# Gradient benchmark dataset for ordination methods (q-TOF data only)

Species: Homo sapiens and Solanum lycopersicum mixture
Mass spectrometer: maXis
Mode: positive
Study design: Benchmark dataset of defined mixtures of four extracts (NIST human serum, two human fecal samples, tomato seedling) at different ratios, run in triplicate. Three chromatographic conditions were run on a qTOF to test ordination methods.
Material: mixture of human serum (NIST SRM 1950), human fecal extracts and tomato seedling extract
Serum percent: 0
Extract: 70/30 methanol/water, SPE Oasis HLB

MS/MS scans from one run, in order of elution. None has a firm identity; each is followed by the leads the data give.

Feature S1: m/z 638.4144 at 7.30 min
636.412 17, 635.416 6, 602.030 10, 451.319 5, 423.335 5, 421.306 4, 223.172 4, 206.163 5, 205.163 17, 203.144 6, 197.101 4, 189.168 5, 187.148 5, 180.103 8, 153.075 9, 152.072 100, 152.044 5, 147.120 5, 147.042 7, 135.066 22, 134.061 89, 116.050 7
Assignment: Tentatively CNc1ccccc1C(=O)OC1CC2(C)C(O)CC3(C)C(C(=O)CC4C5(C)CCC(O)C(C)(CO)C5CCC43C)C2CC1(C)C=O or a related isomer (C38H55NO7, [M+H]+). Class: Prenol lipids. (p = 0.52).
Candidates for C38H55NO7 [M+H]+, with the chance of each: CNc1ccccc1C(=O)OC1CC2(C)C(O)CC3(C)C(C(=O)CC4C5(C)CCC(O)C(C)(CO)C5CCC43C)C2CC1(C)C=O 0.25 | CNc1ccccc1C(=O)OC1CC2(C)C(O)CC3(C)C4(C)CCC5C(C)(CO)C(O)CCC5(C)C4CC4OC43C2CC1(C)C=O 0.18 | other 0.57
Assigned peaks: 116.050 C8H6N+ | 134.061 C8H8NO+ | 147.042 C9H7O2+ | 152.072 C8H10NO2+ | 180.103 C10H14NO2+ | 187.148 C14H19+ | 203.144 C14H19O+ | 451.319 C30H43O3+

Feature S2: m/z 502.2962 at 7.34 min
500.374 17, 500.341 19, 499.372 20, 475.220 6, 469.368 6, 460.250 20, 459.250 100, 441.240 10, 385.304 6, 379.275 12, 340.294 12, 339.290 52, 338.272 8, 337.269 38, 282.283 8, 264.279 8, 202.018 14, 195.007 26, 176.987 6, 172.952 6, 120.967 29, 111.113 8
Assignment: A weak lead: LPE 18:1, C23H46NO7P, [M+Na]+. This scan alone may not settle the call. (p = 0.64).
Assigned peaks: 120.967 C2H2O4P+ | 441.240 C21H39NaO6P+ | 459.250 C21H41NaO7P+

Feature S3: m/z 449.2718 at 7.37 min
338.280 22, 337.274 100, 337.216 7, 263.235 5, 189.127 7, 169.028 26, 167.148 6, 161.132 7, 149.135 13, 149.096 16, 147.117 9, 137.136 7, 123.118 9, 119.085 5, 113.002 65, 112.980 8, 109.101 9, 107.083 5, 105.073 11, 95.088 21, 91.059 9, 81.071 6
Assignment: Tentatively CCCCCC=CCC=CCCCCCCCC(=O)OCC(O)COP(=O)(O)OC or a related isomer (C22H41O7P, [M+H]+). (p = 0.52).
Candidates for C22H41O7P [M+H]+, with the chance of each: CCCCCC=CCC=CCCCCCCCC(=O)OCC(O)COP(=O)(O)OC 0.25 | CCCCCC=CCC=CCCCCCCCC(=O)OC(CO)COP(=O)(O)OC (in silico) 0.05 | other 0.70
Assigned peaks: 81.071 C6H9+ | 109.101 C8H13+ | 119.085 C9H11+ | 123.118 C9H15+ | 147.117 C11H15+ | 149.096 C10H13O+ | 161.132 C12H17+ | 189.127 C13H17O+ | 263.235 C18H31O+ | 337.216 C16H34O5P+ | 337.274 C21H37O3+

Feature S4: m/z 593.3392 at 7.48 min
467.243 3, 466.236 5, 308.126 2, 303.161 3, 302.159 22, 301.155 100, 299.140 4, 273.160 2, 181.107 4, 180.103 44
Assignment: Likely formula C33H44N4O6 ([M+H]+, ion C33H45N4O6+). Class: Tetrapyrroles and derivatives. This scan alone may not settle the call. (p = 0.73).
Candidates for C33H44N4O6 [M+H]+, with the chance of each: Urobilinogen, CCC1=C(C)C(Cc2[nH]c(Cc3[nH]c(CC4NC(=O)C(C)=C4CC)c(C)c3CCC(=O)O)c(CCC(=O)O)c2C)NC1=O 0.42 | other 0.58
Assigned peaks: 180.103 C10H14NO2+

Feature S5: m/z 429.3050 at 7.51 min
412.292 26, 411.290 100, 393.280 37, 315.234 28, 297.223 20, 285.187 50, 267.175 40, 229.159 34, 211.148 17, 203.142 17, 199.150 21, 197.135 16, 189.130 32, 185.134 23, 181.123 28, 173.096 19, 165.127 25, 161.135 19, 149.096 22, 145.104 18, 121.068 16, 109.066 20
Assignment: Tentative composition C27H41O4+. This scan alone may not settle the call. (p = 0.76).
Assigned peaks: 109.066 C7H9O+ | 149.096 C10H13O+ | 165.127 C11H17O+ | 173.096 C12H13O+ | 181.123 C11H17O2+ | 185.134 C14H17+ | 197.135 C15H17+ | 199.150 C15H19+ | 203.142 C14H19O+ | 211.148 C16H19+ | 229.159 C16H21O+ | 267.175 C19H23O+ | 285.187 C19H25O2+ | 297.223 C21H29O+ | 315.234 C21H31O2+ | 393.280 C27H37O2+ | 411.290 C27H39O3+

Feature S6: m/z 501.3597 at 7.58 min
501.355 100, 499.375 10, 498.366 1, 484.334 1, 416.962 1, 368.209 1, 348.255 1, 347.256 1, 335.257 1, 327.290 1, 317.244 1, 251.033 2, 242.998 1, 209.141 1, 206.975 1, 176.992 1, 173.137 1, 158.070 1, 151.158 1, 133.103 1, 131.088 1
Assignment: Tentative composition C29H50NaO5+. Another ion of the same compound would help confirm this.

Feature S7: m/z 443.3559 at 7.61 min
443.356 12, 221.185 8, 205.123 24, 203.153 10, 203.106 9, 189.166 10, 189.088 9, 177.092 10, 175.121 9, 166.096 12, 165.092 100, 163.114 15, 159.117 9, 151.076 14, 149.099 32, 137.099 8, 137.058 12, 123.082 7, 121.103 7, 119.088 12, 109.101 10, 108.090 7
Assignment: Composition C29H47O3+; not identified further. This scan alone may not settle the call. (p = 0.93).
Assigned peaks: 109.101 C8H13+ | 123.082 C8H11O+ | 137.058 C8H9O2+ | 151.076 C9H11O2+ | 159.117 C12H15+ | 165.092 C10H13O2+ | 177.092 C11H13O2+ | 203.106 C13H15O2+ | 205.123 C13H17O2+ | 443.356 C29H47O3+ (precursor)

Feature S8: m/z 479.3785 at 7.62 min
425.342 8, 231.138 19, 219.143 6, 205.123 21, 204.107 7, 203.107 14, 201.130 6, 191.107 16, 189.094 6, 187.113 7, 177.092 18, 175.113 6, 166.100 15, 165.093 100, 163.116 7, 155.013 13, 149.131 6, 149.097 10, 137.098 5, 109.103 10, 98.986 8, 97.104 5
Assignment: Likely formula C29H50O5 ([M+H]+, ion C29H51O5+). Class: Prenol lipids. This scan alone may not settle the call. (p = 0.86).
Candidates for C29H50O5 [M+H]+, with the chance of each: Cc1c(C)c2c(c(C)c1O)CCC(C)(CCCC(C)CCCC(C)(O)CCC(O)C(C)(C)O)O2 0.24 | Cc1c(C)c2c(c(C)c1O)CCC(C)(CCCC(CO)CCCC(CO)CCCC(C)CO)O2 0.08 | CCC(O)C(O)CCC(C)(O)CCCC(C)CCCC1(C)CCc2c(C)c(O)c(C)c(C)c2O1 0.06 | other 0.62
Assigned peaks: 137.098 C9H13O+ | 149.097 C10H13O+ | 149.131 C11H17+ | 165.093 C10H13O2+ | 175.113 C12H15O+ | 177.092 C11H13O2+ | 187.113 C13H15O+ | 191.107 C12H15O2+ | 203.107 C13H15O2+ | 205.123 C13H17O2+ | 231.138 C15H19O2+ | 425.342 C29H45O2+

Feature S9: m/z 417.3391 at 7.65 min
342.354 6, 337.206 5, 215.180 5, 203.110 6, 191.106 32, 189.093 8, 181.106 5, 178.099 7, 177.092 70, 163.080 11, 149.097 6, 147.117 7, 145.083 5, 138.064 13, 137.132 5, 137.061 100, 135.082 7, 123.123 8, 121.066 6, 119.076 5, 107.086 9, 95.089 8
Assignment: Tentative composition C27H45O3+. (p = 0.52).
Assigned peaks: 107.086 C8H11+ | 121.066 C8H9O+ | 135.082 C9H11O+ | 137.061 C8H9O2+ | 137.132 C10H17+ | 147.117 C11H15+ | 149.097 C10H13O+ | 177.092 C11H13O2+ | 189.093 C12H13O2+ | 191.106 C12H15O2+ | 215.180 C16H23+

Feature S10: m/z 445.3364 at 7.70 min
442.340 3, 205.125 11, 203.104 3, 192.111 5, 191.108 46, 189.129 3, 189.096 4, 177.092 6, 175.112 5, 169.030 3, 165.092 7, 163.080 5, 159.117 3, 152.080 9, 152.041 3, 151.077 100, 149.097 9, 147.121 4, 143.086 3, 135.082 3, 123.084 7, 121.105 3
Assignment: Likely formula C28H44O4 ([M+H]+, ion C28H45O4+). Class: Prenol lipids. (p = 0.86).
Assigned peaks: 149.097 C10H13O+ | 151.077 C9H11O2+ | 165.092 C10H13O2+ | 175.112 C12H15O+ | 177.092 C11H13O2+ | 191.108 C12H15O2+

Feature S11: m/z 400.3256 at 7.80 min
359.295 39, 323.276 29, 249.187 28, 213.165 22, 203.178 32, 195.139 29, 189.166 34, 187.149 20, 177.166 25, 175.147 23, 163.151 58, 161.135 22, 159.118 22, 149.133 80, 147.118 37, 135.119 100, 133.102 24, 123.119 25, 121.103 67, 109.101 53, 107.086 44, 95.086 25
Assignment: Tentative composition C26H42NO2+. Class: Steroids and steroid derivatives. This scan alone may not settle the call. (p = 0.90).
Assigned peaks: 95.086 C7H11+ | 107.086 C8H11+ | 109.101 C8H13+ | 121.103 C9H13+ | 133.102 C10H13+ | 147.118 C11H15+ | 149.133 C11H17+ | 159.118 C12H15+ | 175.147 C13H19+ | 177.166 C13H21+ | 187.149 C14H19+ | 195.139 C12H19O2+ | 203.178 C15H23+ | 213.165 C16H21+ | 249.187 C16H25O2+ | 323.276 C24H35+ | 359.295 C24H39O2+

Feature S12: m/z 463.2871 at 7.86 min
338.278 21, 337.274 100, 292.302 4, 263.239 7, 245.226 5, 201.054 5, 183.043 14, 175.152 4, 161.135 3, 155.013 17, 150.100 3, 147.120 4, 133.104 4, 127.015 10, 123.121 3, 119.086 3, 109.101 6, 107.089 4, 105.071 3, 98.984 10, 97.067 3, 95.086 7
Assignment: Tentative composition C23H44O7P+. This scan alone may not settle the call. (p = 0.53).
Candidates for C23H43O7P [M+H]+, with the chance of each: CCCCCC=CCC=CCCCCCCCC(=O)OCC(O)COP(=O)(O)OCC 0.18 | other 0.82
Assigned peaks: 95.086 C7H11+ | 98.984 H4O4P+ | 109.101 C8H13+ | 127.015 C2H8O4P+ | 245.226 C18H29+ | 263.239 C18H31O+ | 337.274 C21H37O3+

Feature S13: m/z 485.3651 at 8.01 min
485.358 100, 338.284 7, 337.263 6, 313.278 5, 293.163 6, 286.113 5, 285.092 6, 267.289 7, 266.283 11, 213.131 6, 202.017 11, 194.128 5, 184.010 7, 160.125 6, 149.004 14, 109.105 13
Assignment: Tentative composition C31H49O4+. This scan alone may not settle the call.

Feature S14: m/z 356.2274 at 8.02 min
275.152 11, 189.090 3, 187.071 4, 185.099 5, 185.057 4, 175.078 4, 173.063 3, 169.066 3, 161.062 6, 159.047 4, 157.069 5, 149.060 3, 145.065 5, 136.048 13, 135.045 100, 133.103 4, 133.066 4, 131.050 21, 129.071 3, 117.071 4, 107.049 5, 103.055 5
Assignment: Tentative composition C19H34NO3S+. (p = 0.65).
Assigned peaks: 103.055 C8H7+ | 107.049 C7H7O+ | 131.050 C9H7O+ | 133.066 C9H9O+ | 145.065 C10H9O+ | 157.069 C8H13OS+ | 161.062 C7H13O2S+ | 185.099 C10H17OS+

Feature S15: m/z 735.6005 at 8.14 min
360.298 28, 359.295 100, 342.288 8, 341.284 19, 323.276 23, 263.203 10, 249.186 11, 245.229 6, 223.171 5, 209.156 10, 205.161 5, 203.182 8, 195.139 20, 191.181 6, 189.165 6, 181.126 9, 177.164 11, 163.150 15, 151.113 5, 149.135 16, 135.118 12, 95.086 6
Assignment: Tentatively CC(CCC(=O)OC1CCC2(C)C(CCC3C2CCC2(C)C(C(C)CCC(=O)O)CCC32)C1)C1CCC2C3CCC4CC(O)CCC4(C)C3CCC12C or a related isomer (C48H78O5, [M+H]+). (p = 0.51).
Candidates for C48H78O5 [M+H]+, with the chance of each: CC(CCC(=O)OC1CCC2(C)C(CCC3C2CCC2(C)C(C(C)CCC(=O)O)CCC32)C1)C1CCC2C3CCC4CC(O)CCC4(C)C3CCC12C 0.25 | CC(CCC(=O)OC(=O)CCC(C)C1CCC2C3CCC4CC(O)CCC4(C)C3CCC12C)C1CCC2C3CCC4CC(O)CCC4(C)C3CCC12C 0.04 | other 0.71
Assigned peaks: 95.086 C7H11+ | 135.118 C10H15+ | 151.113 C10H15O+ | 163.150 C12H19+ | 177.164 C13H21+ | 189.165 C14H21+ | 191.181 C14H23+ | 195.139 C12H19O2+ | 205.161 C14H21O+ | 223.171 C14H23O2+ | 249.186 C16H25O2+ | 263.203 C17H27O2+ | 323.276 C24H35+ | 341.284 C24H37O+ | 359.295 C24H39O2+

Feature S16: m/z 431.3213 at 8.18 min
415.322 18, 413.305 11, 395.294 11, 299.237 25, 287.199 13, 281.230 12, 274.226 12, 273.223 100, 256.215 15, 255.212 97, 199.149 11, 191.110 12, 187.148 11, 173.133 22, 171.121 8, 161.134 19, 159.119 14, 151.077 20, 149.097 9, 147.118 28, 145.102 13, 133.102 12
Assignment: Tentatively Hecogenin, CC1CCC2(OC1)OC1CC3C4CCC5CC(O)CCC5(C)C4CC(=O)C3(C)C1C2C or a related isomer (C27H42O4, [M+H]+). Class: Steroids and steroid derivatives. (p = 0.64).
Candidates for C27H42O4 [M+H]+, with the chance of each: Hecogenin, CC1CCC2(OC1)OC1CC3C4CCC5CC(O)CCC5(C)C4CC(=O)C3(C)C1C2C 0.12 | CC1CCC2(OC1)OC1CC3C4CCC5CCCCC5(C)C4CC(=O)C3(C)C1C2CO 0.11 | CC1CCC2(OC1)OC1CC3C4CCC5CC(=O)CCC5(C)C4CCC3(C)C1C2(C)O (in silico) 0.03 | other 0.74
Assigned peaks: 133.102 C10H13+ | 145.102 C11H13+ | 147.118 C11H15+ | 149.097 C10H13O+ | 151.077 C9H11O2+ | 159.119 C12H15+ | 161.134 C12H17+ | 173.133 C13H17+ | 187.148 C14H19+ | 199.149 C15H19+ | 255.212 C19H27+ | 273.223 C19H29O+ | 287.199 C19H27O2+ | 299.237 C21H31O+ | 395.294 C27H39O2+ | 413.305 C27H41O3+

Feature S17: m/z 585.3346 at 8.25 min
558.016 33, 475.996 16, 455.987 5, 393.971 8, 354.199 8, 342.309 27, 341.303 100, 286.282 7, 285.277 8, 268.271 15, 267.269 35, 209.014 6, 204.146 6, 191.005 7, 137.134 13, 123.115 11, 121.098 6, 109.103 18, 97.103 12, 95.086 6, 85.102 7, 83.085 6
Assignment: Probably SQMG 18:0, C27H52O11S, as [M+H]+. (p = 0.79).
Assigned peaks: 83.085 C6H11+ | 85.102 C6H13+ | 95.086 C7H11+ | 97.103 C7H13+ | 109.103 C8H13+ | 123.115 C9H15+ | 137.134 C10H17+ | 191.005 C2H7O10+ | 267.269 C18H35O+ | 285.277 C18H37O2+ | 341.303 C21H41O3+

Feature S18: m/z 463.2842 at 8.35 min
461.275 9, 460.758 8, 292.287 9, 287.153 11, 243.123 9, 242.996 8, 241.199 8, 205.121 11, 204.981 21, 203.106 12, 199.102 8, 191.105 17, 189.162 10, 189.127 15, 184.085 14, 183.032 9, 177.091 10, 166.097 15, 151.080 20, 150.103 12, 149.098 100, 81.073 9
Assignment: Tentatively CCCCCC=CCC=CCCCCCCCC(=O)OCC(O)COP(=O)(O)OCC or a related isomer (C23H43O7P, [M+H]+). This scan alone may not settle the call. (p = 0.51).
Candidates for C23H43O7P [M+H]+, with the chance of each: CCCCCC=CCC=CCCCCCCCC(=O)OCC(O)COP(=O)(O)OCC 0.33 | CCCCCC=CCC=CCCCCCCCC(=O)OC(CO)COP(=O)(O)OCC (in silico) 0.04 | other 0.63
Assigned peaks: 149.098 C10H13O+ | 177.091 C11H13O2+ | 189.127 C13H17O+ | 189.162 C14H21+ | 191.105 C12H15O2+ | 203.106 C13H15O2+ | 205.121 C13H17O2+

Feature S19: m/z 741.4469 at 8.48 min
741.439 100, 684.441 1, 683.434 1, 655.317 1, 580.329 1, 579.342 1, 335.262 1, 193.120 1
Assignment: Tentative composition C37H66NaO13+. Another ion of the same compound would help confirm this. (p = 0.68).
Assigned peaks: 335.262 C21H35O3+ | 741.439 C37H66NaO13+ (precursor)

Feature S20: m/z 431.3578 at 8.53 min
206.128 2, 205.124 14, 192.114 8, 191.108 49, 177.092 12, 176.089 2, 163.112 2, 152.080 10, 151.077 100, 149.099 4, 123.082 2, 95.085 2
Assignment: Tentative composition C28H47O3+. Class: Prenol lipids. (p = 0.82).
Candidates for C28H46O3 [M+H]+, with the chance of each: Cc1c(O)cc2c(c1C)OC(C)(CCCC(C)CCCC(C)CCCC(C)C=O)CC2 (in silico) 0.13 | Cc1c(O)cc2c(c1C)OC(C)(CCCC(C)CCCC(C)CCC1OC1(C)C)CC2 (in silico) 0.04 | other 0.83
Assigned peaks: 151.077 C9H11O2+ | 177.092 C11H13O2+ | 191.108 C12H15O2+ | 205.124 C13H17O2+

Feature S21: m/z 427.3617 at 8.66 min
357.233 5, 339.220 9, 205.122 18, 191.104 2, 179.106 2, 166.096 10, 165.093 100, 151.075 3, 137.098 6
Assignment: Likely formula C29H46O2 ([M+H]+, ion C29H47O2+). Class: Prenol lipids. (p = 0.74).
Candidates for C29H46O2 [M+H]+, with the chance of each: CC(C)=CCCC(C)=CCCC(C)CCCC1(C)CCc2c(C)c(O)c(C)c(C)c2O1 0.30 | CC(C)=CCCC(C)=CCCC(C)=CCCC(C)CCc1c(C)c(O)c(C)c(C)c1O 0.08 | other 0.62
Assigned peaks: 165.093 C10H13O2+ | 205.122 C13H17O2+

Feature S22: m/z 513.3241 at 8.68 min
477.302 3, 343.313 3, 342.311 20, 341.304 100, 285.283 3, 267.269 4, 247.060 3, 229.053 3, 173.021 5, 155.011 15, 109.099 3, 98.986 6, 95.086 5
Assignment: A weak lead: LPG 18:0, C24H49O9P, [M+H]+. (p = 0.63).
Assigned peaks: 95.086 C7H11+ | 341.304 C21H41O3+
